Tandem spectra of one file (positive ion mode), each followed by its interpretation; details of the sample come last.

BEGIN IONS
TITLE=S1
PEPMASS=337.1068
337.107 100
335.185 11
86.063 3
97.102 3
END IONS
Ion formula probably C18H18NaO5+. This scan alone may not settle the call. RT 9.7 min.

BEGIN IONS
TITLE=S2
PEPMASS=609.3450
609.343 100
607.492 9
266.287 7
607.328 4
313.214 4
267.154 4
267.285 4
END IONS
Ion formula probably C34H50NaO8+. This scan alone may not settle the call. RT 10.0 min.

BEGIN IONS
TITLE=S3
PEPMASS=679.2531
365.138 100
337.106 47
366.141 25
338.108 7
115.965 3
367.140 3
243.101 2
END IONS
Ranked ion formulas (unconfirmed): C33H44O13P+ 0.16; C29H43O18+ 0.10. RT 10.8 min.

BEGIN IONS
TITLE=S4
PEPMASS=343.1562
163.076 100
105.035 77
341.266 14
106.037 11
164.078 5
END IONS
Tentatively Di(propylene glycol) dibenzoate, CC(COCC(C)OC(=O)c1ccccc1)OC(=O)c1ccccc1 (C20H22O5, [M+H]+). Likely class: Benzene and substituted derivatives. RT 9.9 min.
Peaks: 163.076 C10H11O2+ (C10H12O3 lost); 105.035 C7H5O+
Candidates for C20H22O5 [M+H]+, with the chance of each: 61% Di(propylene glycol) dibenzoate, CC(COCC(C)OC(=O)c1ccccc1)OC(=O)c1ccccc1; 11% 2-(2-benzoyloxypropoxy)propyl benzoate, CC(COC(=O)c1ccccc1)OCC(C)OC(=O)c1ccccc1; 10% 3-(3-benzoyloxypropoxy)propyl benzoate, O=C(OCCCOCCCOC(=O)c1ccccc1)c1ccccc1; 9% 2-(1-benzoyloxypropan-2-yloxy)propyl benzoate, CC(COC(=O)c1ccccc1)OC(C)COC(=O)c1ccccc1; 9% not listed

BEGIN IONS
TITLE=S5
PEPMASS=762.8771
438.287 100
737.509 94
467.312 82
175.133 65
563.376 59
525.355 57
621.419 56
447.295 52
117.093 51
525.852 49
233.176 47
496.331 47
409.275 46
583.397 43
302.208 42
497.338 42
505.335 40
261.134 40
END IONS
Low-mass fragments fit 117.093 C6H13O2+. RT 11.1 min.

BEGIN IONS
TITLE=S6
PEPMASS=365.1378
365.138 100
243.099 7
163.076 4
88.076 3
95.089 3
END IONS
Ion formula probably C20H22NaO5+. This scan alone may not settle the call. RT 10.4 min.
Peaks: 365.138 precursor; 243.099 C13H16NaO3+ (C7H6O2 lost); 163.076 C10H11O2+

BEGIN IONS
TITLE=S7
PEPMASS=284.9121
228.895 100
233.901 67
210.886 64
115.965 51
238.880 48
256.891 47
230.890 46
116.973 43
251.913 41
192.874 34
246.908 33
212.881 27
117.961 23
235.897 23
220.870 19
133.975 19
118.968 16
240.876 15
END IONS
Reads as inorganic or metal-containing ion. RT 10.9 min.

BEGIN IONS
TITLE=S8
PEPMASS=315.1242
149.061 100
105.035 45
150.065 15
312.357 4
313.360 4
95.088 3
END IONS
Likely Diethylene glycol dibenzoate, O=C(OCCOCCOC(=O)c1ccccc1)c1ccccc1 or a close isomer (C18H18O5, [M+H]+). RT 9.9 min.
Peaks: 149.061 C9H9O2+ (C9H10O3 lost); 105.035 C7H5O+
Candidates for C18H18O5 [M+H]+, with the chance of each: 42% Diethylene glycol dibenzoate, O=C(OCCOCCOC(=O)c1ccccc1)c1ccccc1; 58% not listed

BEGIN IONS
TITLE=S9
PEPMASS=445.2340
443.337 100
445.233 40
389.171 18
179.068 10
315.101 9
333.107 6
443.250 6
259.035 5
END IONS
Ion formula probably C20H39NaO7P+. Much of the strong signal is not assigned to this ion. RT 9.8 min.

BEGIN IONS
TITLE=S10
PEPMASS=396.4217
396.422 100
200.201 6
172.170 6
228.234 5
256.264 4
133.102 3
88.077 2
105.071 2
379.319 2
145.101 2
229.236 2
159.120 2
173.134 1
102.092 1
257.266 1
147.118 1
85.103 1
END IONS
Likely formula C26H53NO ([M+H]+, ion C26H54NO+). RT 10.3 min.
Peaks: 396.422 precursor; 256.264 C16H34NO+ (C10H20 lost); 228.234 C14H30NO+ (C12H24 lost); 200.201 C12H26NO+ (C14H28 lost); 172.170 C10H22NO+; 102.092 C5H12NO+; 88.077 C4H10NO+; 85.103 C6H13+
Candidates for C26H53NO [M+H]+, with the chance of each: 9% N-hexadecyldecanamide, CCCCCCCCCCCCCCCCNC(=O)CCCCCCCCC; 7% N-tetradecyldodecanamide, CCCCCCCCCCCCCCNC(=O)CCCCCCCCCCC; 4% N-dodecyltetradecanamide, CCCCCCCCCCCCCC(=O)NCCCCCCCCCCCC; 4% N-decylhexadecanamide, CCCCCCCCCCCCCCCC(=O)NCCCCCCCCCC; 76% not listed

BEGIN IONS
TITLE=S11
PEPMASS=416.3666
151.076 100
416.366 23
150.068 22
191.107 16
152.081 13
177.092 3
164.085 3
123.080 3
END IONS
Ranked ion formulas (unconfirmed): C26H46N3O+ 0.53. Top candidate: [M+H]+ of C26H45N3O. RT 10.4 min.

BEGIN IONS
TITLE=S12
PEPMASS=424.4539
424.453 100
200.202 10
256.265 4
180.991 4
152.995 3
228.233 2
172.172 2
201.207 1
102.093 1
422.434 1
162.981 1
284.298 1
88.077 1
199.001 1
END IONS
Likely formula C28H57NO ([M+H]+, ion C28H58NO+). This scan alone may not settle the call. RT 10.9 min.
Peaks: 424.453 precursor; 284.298 C18H38NO+ (C10H20 lost); 256.265 C16H34NO+ (C12H24 lost); 228.233 C14H30NO+ (C14H28 lost); 200.202 C12H26NO+; 172.172 C10H22NO+; 102.093 C5H12NO+; 88.077 C4H10NO+
Candidates for C28H57NO [M+H]+, with the chance of each: 41% N-hexadecyldodecanamide, CCCCCCCCCCCCCCCCNC(=O)CCCCCCCCCCC; 13% N-dodecylhexadecanamide, CCCCCCCCCCCCCCCC(=O)NCCCCCCCCCCCC; 7% N-octadecyldecanamide, CCCCCCCCCCCCCCCCCCNC(=O)CCCCCCCCC; 4% N-octylicosanamide, CCCCCCCCCCCCCCCCCCCC(=O)NCCCCCCCC; 3% N-tetradecyltetradecanamide, CCCCCCCCCCCCCCNC(=O)CCCCCCCCCCCCC; 32% not listed

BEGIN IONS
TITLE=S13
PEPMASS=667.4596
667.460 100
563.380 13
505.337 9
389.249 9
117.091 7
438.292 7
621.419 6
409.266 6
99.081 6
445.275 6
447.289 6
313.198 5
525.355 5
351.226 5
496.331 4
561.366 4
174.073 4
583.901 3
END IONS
Neutral losses: C2H6O to 621.419. RT 11.1 min.

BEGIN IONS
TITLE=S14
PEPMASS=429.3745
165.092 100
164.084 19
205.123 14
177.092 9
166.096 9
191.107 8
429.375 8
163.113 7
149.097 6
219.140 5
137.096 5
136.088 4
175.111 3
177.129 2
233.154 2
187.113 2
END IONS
Likely formula C29H48O2 ([M+H]+, ion C29H49O2+). Likely class: Prenol lipids. RT 10.6 min.
Peaks: 429.375 precursor; 219.140 C14H19O2+; 205.123 C13H17O2+; 191.107 C12H15O2+; 177.092 C11H13O2+; 165.092 C10H13O2+; 163.113 C11H15O+; 149.097 C10H13O+; 137.096 C9H13O+
Candidates for C29H48O2 [M+H]+, with the chance of each: 30% C=C(C)CCCC(C)CCCC(C)CCCC1(C)CCc2c(C)c(O)c(C)c(C)c2O1; 3% C=C(C)C(CCC(C)CCCC(C)C)CCC1(C)CCc2c(C)c(O)c(C)c(C)c2O1; 67% not listed

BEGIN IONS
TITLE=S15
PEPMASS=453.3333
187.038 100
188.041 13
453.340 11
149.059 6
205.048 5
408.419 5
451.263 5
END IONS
Ion formula probably C28H46NaO3+. RT 10.2 min.
Peaks: 453.340 precursor; 187.038 C9H8NaO3+
Candidates for C28H46O3 [M+Na]+, with the chance of each: 11% Cc1c(O)cc2c(c1C=O)OC(C)(CCCC(C)CCCC(C)CCCC(C)C)CC2; 10% Cc1cc(O)c(C=O)c2c1OC(C)(CCCC(C)CCCC(C)CCCC(C)C)CC2; 6% CC(=O)c1c(O)ccc2c1OC(C)(CCCC(C)CCCC(C)CCCC(C)C)CC2; 4% CC(=O)c1cc2c(cc1O)OC(C)(CCCC(C)CCCC(C)CCCC(C)C)CC2; 69% not listed

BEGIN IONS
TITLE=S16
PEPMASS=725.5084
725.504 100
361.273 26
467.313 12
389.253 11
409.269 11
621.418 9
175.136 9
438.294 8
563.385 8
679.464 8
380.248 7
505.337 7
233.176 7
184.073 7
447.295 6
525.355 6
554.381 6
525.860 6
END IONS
Neutral losses: C2H6O to 679.464. RT 9.7 min.

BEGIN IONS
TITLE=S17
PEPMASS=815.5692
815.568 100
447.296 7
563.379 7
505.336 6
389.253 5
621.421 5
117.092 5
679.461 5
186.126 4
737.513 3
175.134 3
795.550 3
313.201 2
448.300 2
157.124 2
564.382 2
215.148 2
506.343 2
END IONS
Ion formula probably C46H81NaO8P+. Another ion of the same compound would help confirm this. RT 9.8 min.
Peaks: 815.568 precursor; 737.513 C40H75NaO8P+ (C6H6 lost); 175.134 C9H19O3+; 157.124 C9H17O2+; 117.092 C6H13O2+

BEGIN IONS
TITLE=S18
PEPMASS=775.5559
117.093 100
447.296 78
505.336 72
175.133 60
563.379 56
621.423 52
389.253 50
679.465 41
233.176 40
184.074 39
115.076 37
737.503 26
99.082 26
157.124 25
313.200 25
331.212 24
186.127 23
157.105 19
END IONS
Low-mass fragments fit 117.093 C6H13O2+. RT 9.6 min.

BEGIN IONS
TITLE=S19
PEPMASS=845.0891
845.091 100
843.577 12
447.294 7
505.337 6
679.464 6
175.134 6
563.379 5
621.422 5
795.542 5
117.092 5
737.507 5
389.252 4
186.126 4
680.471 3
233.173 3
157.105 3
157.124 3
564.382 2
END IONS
Not annotated. RT 10.1 min.

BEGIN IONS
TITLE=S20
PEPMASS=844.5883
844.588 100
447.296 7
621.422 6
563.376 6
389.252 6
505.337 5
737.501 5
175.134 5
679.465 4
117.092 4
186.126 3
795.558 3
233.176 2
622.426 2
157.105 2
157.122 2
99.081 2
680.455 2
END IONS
Unknown. RT 10.0 min.

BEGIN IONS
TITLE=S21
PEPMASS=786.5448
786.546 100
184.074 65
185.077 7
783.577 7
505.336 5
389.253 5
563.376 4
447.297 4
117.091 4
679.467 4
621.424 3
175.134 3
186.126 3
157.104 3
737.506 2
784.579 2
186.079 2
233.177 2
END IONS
Ion formula probably C44H78NNaO7P+. Another ion of the same compound would help confirm this. RT 9.7 min.
Peaks: 786.546 precursor; 621.424 C34H63NaO6P+ (C10H15NO lost); 186.126 C11H17NNa+; 175.134 C9H19O3+; 117.091 C6H13O2+

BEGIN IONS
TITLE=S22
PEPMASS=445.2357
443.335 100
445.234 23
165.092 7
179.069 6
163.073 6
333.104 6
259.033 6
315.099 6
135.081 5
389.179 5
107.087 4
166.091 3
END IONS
Ion formula probably C20H39NaO7P+. Much of the strong signal is not assigned to this ion. RT 10.4 min.

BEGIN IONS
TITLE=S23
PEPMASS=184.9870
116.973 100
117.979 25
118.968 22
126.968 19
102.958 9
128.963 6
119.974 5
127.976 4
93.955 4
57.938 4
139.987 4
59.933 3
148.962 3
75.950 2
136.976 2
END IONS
Reads as inorganic or metal-containing ion. RT 10.9 min.

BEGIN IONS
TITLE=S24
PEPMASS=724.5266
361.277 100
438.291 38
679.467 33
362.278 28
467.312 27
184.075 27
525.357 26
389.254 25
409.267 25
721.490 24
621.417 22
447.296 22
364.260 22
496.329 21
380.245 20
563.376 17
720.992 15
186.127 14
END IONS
Ion formula probably C41H75NO7P+. Likely class: Glycerophospholipids. This scan alone may not settle the call. RT 9.5 min.
Peaks: 679.467 C39H68O7P+ (C2H7N lost); 467.312 C23H48O7P+; 364.260 C18H39NO4P+; 361.277 C23H37O3+; 186.127 C13H16N+; 184.075 C5H15NO4P+

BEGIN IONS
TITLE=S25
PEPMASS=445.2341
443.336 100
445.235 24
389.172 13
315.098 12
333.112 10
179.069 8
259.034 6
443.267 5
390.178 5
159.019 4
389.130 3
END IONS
Ion formula probably C20H39NaO7P+. Much of the strong signal is not assigned to this ion. RT 11.2 min.

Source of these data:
Organism or sample type: Homo sapiens
Acquired on: maXis
Preparation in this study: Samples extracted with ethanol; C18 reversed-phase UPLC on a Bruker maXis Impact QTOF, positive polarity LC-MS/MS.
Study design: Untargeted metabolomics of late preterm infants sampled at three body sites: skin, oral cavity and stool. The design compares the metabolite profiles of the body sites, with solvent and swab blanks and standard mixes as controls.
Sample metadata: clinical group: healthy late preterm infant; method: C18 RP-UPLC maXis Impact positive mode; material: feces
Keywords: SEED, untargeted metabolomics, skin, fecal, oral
